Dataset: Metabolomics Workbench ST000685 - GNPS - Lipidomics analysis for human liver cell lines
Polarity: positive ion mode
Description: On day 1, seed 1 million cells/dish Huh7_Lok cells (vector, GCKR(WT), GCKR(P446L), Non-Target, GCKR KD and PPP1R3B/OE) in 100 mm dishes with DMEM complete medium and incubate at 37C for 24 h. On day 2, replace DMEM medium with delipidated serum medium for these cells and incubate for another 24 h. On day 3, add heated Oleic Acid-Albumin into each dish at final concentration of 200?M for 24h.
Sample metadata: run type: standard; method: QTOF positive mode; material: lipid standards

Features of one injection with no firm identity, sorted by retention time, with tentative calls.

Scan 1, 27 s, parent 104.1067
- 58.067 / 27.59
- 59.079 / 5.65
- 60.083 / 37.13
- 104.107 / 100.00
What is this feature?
The ion is C5H14NO+.

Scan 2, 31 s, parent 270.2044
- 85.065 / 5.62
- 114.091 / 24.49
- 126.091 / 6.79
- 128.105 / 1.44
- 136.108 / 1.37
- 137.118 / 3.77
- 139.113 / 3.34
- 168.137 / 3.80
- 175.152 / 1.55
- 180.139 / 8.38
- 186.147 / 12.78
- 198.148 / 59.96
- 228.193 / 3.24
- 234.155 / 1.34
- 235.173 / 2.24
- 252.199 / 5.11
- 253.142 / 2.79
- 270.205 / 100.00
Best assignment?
Formula candidates: C15H28NO3+ (score 0.33, explains 43%).

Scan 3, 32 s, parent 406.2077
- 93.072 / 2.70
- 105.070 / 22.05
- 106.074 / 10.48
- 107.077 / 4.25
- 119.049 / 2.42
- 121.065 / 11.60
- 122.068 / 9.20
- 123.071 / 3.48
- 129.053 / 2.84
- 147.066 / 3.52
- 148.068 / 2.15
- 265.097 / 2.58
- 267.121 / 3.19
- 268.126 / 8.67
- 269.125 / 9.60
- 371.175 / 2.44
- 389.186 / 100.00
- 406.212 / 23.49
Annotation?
By mass alone: 121.065 C8H9O+, 105.070 C8H9+.

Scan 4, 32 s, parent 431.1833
- 104.995 / 11.14
- 105.070 / 34.75 C8H9+
- 106.073 / 18.45
- 119.084 / 8.38
- 121.067 / 13.38
- 133.064 / 100.00 C9H9O+
- 223.003 / 11.47 C10H6ClNO3+•
- 279.122 / 16.03
- 297.135 / 30.88
- 309.114 / 13.50 C19H18ClN2+
- 311.084 / 10.16 C19H16ClO2+
- 344.970 / 14.27
- 349.001 / 10.76
- 387.180 / 28.97
- 413.182 / 31.22
- 414.178 / 73.56 C22H27ClN4O2+•
- 414.268 / 65.13
- 431.181 / 56.47 C22H28ClN4O3+ (precursor)
Identity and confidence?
Tentative composition C22H28ClN4O3+. (p = 0.56)

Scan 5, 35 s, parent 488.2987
- 60.083 / 0.93
- 74.097 / 20.10
- 100.111 / 0.90
- 102.091 / 5.52 C5H12NO+
- 102.128 / 40.31 C6H16N+
- 119.085 / 0.99
- 387.180 / 1.12
- 415.210 / 1.22
- 488.300 / 100.00 C28H42NO6+ (precursor)
What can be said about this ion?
Tentative composition C28H42NO6+. This scan alone may not settle the call. (p = 0.72)

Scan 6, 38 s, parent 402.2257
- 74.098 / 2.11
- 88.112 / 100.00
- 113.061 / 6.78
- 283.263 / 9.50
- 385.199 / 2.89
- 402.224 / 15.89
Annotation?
Formula candidates: C23H32NO5+ (score 0.60, explains 52%). By mass alone: 88.112 C5H14N+.

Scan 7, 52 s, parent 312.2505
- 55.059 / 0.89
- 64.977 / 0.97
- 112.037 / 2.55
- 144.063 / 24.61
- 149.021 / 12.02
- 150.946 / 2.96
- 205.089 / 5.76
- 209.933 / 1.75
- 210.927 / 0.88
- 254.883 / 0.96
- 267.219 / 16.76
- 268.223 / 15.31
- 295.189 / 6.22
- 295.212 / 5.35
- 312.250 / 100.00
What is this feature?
Tentatively N,N-bis(2-hydroxyethyl)dodecan-1-amine oxide, CCCCCCCCCCCC[N+]([O-])(CCO)CCO or a related isomer (C16H35NO3, [M+Na]+).

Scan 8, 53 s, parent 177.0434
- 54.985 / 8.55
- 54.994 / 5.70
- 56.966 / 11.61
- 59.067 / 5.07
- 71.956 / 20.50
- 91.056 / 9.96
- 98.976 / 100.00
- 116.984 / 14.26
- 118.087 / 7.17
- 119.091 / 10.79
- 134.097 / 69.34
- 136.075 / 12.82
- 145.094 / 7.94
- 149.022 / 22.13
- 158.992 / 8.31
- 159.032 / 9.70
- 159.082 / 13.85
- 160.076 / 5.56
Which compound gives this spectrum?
Not annotated.

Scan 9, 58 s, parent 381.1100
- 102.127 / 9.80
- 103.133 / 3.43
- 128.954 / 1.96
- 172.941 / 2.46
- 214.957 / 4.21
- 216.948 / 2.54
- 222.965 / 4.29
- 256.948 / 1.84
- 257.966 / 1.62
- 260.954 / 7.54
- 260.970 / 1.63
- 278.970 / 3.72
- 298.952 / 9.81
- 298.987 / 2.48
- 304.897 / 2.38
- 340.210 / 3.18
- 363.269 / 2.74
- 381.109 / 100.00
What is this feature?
Tentative composition C20H22KO5+. This ion alone may not settle the call.

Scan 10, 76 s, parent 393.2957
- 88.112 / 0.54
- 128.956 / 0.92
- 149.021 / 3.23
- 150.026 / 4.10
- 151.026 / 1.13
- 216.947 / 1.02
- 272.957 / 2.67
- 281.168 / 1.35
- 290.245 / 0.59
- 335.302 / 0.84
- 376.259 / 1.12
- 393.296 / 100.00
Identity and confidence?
Tentative composition C22H42NaO4+.

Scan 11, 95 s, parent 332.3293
- 58.068 / 2.53
- 88.111 / 0.76 C5H14N+
- 91.054 / 9.42 C7H7+
- 98.985 / 1.92
- 105.032 / 0.99
- 119.085 / 1.18 C9H11+
- 121.097 / 1.06
- 128.953 / 0.70
- 149.060 / 10.93
- 230.090 / 0.88
- 230.896 / 0.94
- 240.267 / 13.82 C16H34N+ loss of C7H8
- 272.932 / 1.15
- 290.927 / 0.79
- 315.120 / 1.10
- 315.144 / 0.82
- 315.264 / 2.12
- 332.331 / 100.00 C23H42N+ (precursor)
Which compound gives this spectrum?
[M]+ of C23H42N; probably Benzyl-dimethyl-tetradecylammonium, CCCCCCCCCCCCCC[N+](C)(C)Cc1ccccc1 or a near isomer. Class: Benzene and substituted derivatives. This scan alone may not settle the call. (p = 0.84).
Chance of each structure for C23H42N [M]+: Benzyl-dimethyl-tetradecylammonium, CCCCCCCCCCCCCC[N+](C)(C)Cc1ccccc1 84%; not listed 16%

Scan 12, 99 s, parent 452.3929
- 57.071 / 2.21
- 89.060 / 13.32
- 133.085 / 23.82
- 151.098 / 3.77
- 167.036 / 2.75
- 177.110 / 5.67
- 212.238 / 3.69
- 221.137 / 3.56
- 239.148 / 93.51 C10H23O6+
- 317.195 / 2.37
- 392.107 / 2.11
- 399.317 / 3.99
- 417.331 / 5.98
- 434.317 / 2.22
- 434.364 / 2.78
- 435.303 / 3.34
- 435.367 / 60.01 C24H51O6+ loss of NH3
- 452.394 / 100.00 C24H54NO6+ (precursor)
Identity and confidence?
Tentatively CCCCCCCCCCCCCCOCCOCCOCCOCCOCCO or a related isomer (C24H50O6, [M+NH4]+). Class: Organooxygen compounds. (p = 0.51).
Chance of each structure for C24H50O6 [M+NH4]+: CCCCCCCCCCCCCCOCCOCCOCCOCCOCCO 43%; CCCCCCCCCCCCC(C)OCCOCCOCCOCCOCCO (in silico) 5%; not listed 52%

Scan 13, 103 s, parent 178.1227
- 58.067 / 7.98
- 58.088 / 1.20
- 65.040 / 2.32
- 88.022 / 2.46
- 91.054 / 42.87 C7H7+ loss of C4H9NO
- 119.050 / 21.44
- 135.116 / 3.35 C10H15+ loss of HNCO
- 137.107 / 1.23
- 178.122 / 100.00 C11H16NO+ (precursor)
What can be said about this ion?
Tentative composition C11H16NO+. This spectrum alone may not be enough to confirm it. (p = 0.71).
Chance of each structure for C11H16NO [M]+: trimethyl(phenacyl)azanium, C[N+](C)(C)CC(=O)c1ccccc1 31%; trimethyl-(2-oxo-1-phenylethyl)azanium, C[N+](C)(C)C(C=O)c1ccccc1 4%; (4-formylphenyl)methyl-trimethylazanium, C[N+](C)(C)Cc1ccc(C=O)cc1 3%; not listed 62%

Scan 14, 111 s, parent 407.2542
- 71.086 / 4.09 C5H11+
- 81.070 / 7.80 C6H9+
- 98.986 / 6.03
- 129.104 / 3.94
- 155.010 / 52.83 C3H8O5P+
- 166.950 / 4.48
- 253.248 / 14.34
- 262.982 / 5.62
- 280.907 / 4.64
- 286.974 / 14.67
- 298.081 / 3.59
- 301.138 / 6.62
- 346.883 / 5.16
- 346.959 / 6.46
- 347.185 / 5.17
- 388.893 / 4.10
- 390.310 / 5.13
- 407.257 / 100.00 C20H40O6P+ (precursor)
Best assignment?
Tentative composition C20H40O6P+. (p = 0.67).
Chance of each structure for C20H39O6P [M+H]+: CCCCCCCCCCCCCCCCC(=O)OCC1COP(=O)(O)O1 39%; not listed 61%

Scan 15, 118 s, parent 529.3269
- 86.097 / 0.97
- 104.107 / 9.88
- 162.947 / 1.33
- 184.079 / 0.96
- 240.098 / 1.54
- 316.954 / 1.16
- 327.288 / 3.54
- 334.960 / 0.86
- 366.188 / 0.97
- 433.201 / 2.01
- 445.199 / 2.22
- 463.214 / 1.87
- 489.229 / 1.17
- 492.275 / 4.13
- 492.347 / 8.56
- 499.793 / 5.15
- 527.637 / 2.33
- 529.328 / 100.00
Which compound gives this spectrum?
By mass alone: 104.107 C5H14NO+, 86.097 C5H12N+. Commonly read as 104.107 (choline), though other structures fit.

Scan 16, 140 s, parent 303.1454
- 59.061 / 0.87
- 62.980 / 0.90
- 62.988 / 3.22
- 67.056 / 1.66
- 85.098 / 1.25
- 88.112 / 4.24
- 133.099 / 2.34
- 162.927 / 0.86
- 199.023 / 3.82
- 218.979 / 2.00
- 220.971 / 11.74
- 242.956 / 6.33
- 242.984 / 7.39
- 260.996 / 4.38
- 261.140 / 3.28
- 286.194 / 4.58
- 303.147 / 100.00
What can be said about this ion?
By mass alone: 88.112 C5H14N+, 59.061 C2H7N2+.

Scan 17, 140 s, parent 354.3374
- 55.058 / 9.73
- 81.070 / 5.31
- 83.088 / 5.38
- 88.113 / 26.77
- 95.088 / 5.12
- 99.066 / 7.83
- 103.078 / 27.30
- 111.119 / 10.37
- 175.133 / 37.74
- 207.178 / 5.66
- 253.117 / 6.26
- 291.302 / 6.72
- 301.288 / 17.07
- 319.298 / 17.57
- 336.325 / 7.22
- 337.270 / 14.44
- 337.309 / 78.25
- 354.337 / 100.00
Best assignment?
Tentative composition C22H44NO2+. This scan alone may not settle the call.

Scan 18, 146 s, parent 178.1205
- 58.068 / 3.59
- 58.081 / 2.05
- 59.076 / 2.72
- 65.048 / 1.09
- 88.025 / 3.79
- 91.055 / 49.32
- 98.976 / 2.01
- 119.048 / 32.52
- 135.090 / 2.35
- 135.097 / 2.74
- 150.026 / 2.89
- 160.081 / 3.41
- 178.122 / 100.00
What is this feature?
Neutral losses: C3H9N to 119.048.

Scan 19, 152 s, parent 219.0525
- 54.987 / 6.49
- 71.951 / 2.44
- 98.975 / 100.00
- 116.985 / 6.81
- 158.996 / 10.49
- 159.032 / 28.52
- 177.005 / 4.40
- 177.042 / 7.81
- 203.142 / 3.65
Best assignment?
Reads as metal adduct ion. (p = 0.60)

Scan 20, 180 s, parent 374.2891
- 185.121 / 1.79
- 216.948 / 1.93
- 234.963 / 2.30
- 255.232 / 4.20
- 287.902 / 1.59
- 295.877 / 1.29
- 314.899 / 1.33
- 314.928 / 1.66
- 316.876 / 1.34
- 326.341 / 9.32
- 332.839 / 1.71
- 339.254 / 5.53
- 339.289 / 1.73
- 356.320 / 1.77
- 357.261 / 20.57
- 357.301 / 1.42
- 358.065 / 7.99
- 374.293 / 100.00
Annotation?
Neutral losses: NH3 to 357.261.

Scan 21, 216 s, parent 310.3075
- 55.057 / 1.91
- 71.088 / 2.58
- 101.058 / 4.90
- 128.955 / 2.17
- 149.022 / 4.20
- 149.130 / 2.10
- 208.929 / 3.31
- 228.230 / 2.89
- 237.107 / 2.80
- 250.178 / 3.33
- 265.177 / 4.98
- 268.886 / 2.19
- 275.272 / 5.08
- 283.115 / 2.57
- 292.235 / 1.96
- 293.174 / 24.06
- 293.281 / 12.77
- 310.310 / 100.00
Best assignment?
Neutral losses: NH3 to 293.281.

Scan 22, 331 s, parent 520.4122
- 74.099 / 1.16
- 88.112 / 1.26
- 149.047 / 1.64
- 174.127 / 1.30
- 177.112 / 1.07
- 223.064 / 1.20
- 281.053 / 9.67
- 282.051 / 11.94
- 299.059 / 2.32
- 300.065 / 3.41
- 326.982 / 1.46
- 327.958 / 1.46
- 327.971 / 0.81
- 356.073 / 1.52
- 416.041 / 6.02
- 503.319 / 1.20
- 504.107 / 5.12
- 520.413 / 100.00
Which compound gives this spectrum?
By mass alone: 174.127 C12H16N+, 88.112 C5H14N+.

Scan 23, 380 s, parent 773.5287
- 176.991 / 0.57
- 195.002 / 24.52 C3H9NaO6P+
- 429.238 / 0.58
- 503.275 / 1.38 C23H45NaO8P+
- 521.284 / 0.59
- 579.535 / 16.02 C37H71O4+
- 601.517 / 7.35
- 619.527 / 1.26
- 771.038 / 1.88
- 773.530 / 100.00 C40H79NaO10P+ (precursor)
Best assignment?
Tentative composition C40H79NaO10P+.

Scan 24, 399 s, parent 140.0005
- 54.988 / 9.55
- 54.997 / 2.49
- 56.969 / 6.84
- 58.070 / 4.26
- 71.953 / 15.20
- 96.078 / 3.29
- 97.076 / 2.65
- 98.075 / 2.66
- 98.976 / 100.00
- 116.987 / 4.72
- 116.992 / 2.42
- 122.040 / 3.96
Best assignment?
Reads as inorganic or metal-containing ion. (p = 0.80)

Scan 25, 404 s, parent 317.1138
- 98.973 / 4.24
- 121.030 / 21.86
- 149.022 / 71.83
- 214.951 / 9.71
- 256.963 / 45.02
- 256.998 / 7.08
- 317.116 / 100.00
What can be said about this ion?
Tentatively Dibutyl phthalate, CCCCOC(=O)c1ccccc1C(=O)OCCCC or a related isomer (C16H22O4, [M+K]+).
